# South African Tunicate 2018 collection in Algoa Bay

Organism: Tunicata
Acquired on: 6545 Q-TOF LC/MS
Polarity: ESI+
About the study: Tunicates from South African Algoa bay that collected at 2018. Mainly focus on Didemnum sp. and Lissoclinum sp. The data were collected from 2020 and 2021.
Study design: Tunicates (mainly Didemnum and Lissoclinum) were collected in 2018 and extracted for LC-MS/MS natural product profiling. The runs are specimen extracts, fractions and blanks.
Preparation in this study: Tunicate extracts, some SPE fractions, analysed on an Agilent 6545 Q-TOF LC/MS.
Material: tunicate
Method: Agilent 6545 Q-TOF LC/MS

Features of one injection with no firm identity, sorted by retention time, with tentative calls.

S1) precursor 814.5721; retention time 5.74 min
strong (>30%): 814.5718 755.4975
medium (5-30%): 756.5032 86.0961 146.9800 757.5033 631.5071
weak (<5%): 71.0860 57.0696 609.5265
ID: Likely the lipid PC O-38:6 (C46H82NO7P, [M+Na]+). (p = 0.78).
Peak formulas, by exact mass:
  57.0696 = C4H9+
  71.0860 = C5H11+
  86.0961 = C5H12N+
  755.4975 = C43H73NaO7P+ loss of C3H9N
  814.5718 = C46H82NNaO7P+ precursor

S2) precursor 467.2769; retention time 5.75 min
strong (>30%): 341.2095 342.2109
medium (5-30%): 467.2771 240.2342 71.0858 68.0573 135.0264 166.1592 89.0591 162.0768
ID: [M+H]+ of C25H34N6O3; best candidate, uncertain: Acetildenafil, CCCc1nn(C)c2c(=O)nc(-c3cc(C(=O)CN4CCN(CC)CC4)ccc3OCC)[nH]c12. This scan alone may not settle the call. (p = 0.66).
Candidates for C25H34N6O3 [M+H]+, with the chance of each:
  Acetildenafil, CCCc1nn(C)c2c(=O)nc(-c3cc(C(=O)CN4CCN(CC)CC4)ccc3OCC)[nH]c12 (0.66)
  not listed (0.34)
Peak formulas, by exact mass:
  71.0858 = C5H11+
  162.0768 = C7H8N5+
  166.1592 = C11H20N+
  467.2771 = C25H35N6O3+ precursor

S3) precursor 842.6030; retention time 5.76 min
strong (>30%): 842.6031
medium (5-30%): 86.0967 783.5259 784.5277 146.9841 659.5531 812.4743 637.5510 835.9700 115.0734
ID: Likely the lipid PC O-40:6 (C48H86NO7P, [M+Na]+). (p = 0.74).
Peak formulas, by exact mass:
  86.0967 = C5H12N+
  146.9841 = C4H4O4P+
  783.5259 = C45H77NaO7P+ loss of C3H9N
  784.5277 = C44H76NNaO7P+ loss of C4H10
  842.6031 = C48H86NNaO7P+ precursor
